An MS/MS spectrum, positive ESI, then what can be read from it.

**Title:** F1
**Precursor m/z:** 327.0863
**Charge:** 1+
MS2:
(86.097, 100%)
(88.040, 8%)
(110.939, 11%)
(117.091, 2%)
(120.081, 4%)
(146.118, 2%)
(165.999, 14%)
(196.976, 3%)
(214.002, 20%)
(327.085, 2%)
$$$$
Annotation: Low-mass fragments fit 88.040 C3H6NO2+, 86.097 C5H12N+. Possible markers: 86.097 (leucine or isoleucine immonium). Candidate ion formulas, none certain: C10H19N2O8S+ 0.08. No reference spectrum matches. RT 5.4 min.

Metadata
Species named by the depositors: Lingulodinium
Instrument: Q Exactive
Preparation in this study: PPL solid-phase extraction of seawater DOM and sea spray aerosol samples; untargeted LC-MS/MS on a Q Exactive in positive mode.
Run details: method: positive mode; setting: coastal pier, red tide bloom; material: seawater dissolved organic matter (PPL extracted)
Project: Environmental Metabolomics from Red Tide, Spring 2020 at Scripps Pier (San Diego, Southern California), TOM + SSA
